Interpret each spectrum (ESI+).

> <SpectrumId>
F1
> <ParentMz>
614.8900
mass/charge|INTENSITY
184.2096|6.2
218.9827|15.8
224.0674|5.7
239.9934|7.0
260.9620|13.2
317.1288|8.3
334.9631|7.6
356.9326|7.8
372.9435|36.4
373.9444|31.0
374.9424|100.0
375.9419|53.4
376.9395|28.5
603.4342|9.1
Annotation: Likely inorganic or metal-containing ion. It comes off at 151 s.

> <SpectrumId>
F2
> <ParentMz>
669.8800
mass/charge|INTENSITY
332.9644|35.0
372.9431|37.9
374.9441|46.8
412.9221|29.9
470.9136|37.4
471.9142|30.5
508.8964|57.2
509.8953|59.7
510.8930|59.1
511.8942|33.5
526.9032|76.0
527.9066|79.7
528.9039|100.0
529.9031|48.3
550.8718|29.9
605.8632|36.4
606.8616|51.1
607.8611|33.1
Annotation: Likely inorganic or metal-containing ion. It comes off at 159 s.

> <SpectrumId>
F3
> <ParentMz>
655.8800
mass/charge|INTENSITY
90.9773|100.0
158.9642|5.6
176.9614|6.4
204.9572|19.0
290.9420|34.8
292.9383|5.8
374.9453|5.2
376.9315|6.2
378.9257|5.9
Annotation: Likely inorganic or metal-containing ion. It comes off at 166 s.

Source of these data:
Organism or sample type: Theonella swinhoei
Instrument: Q Exactive
Preparation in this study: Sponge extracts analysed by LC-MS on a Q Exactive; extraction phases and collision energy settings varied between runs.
Data set: Theonella swinhoei (white chemotype)
Accession: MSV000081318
